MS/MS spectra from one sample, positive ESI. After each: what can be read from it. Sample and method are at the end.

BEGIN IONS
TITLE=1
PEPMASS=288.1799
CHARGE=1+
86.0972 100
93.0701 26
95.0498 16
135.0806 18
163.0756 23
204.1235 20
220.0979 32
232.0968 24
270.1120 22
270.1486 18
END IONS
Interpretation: Tentative composition C14H26NO5+. The call may need more than this one scan. Retention time: 706 s.
Peak assignments: 86.0972 C5H12N+ | 93.0701 C7H9+ | 95.0498 C6H7O+ | 135.0806 C9H11O+ | 204.1235 C9H18NO4+ loss of C5H8O

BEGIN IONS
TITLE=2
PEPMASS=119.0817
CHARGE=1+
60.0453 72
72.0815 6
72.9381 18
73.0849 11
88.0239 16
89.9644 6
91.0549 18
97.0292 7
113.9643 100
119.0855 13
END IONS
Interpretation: Tentative composition C4H11N2O2+. Another ion of the same compound would help confirm this. Much of the strong signal is not assigned to this ion. Retention time: 707 s.

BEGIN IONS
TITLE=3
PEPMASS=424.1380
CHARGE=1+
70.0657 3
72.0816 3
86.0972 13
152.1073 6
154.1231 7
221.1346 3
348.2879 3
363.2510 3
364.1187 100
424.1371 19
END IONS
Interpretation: Losses from the precursor: C2H4O2 to 364.1187. Low-mass fragments fit 154.1231 C9H16NO+, 152.1073 C9H14NO+, 86.0972 C5H12N+. Candidate ion formulas, none certain: C15H26N3O9S+ (64% of fragment height); C23H22NO7+ (64% of fragment height). Retention time: 707 s.

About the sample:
Source given for the study: cereal vinegar sediment (food)
Acquired on: Q Exactive HF-X
Study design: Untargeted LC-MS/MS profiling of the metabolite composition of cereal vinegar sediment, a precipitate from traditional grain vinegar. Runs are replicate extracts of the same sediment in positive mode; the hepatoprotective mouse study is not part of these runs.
Preparation in this study: 100 mg sediment extracted with 80% methanol containing 2-chlorophenylalanine, bead grinding, ultrasonication, centrifugation, 0.22 um filtration. Vanquish UHPLC, HSS T3 column, Q Exactive HF-X, positive mode, DDA HCD.
Sample metadata: material: cereal vinegar sediment; method: positive mode, HSS T3, Q Exactive HF-X; extract: 80% methanol
Data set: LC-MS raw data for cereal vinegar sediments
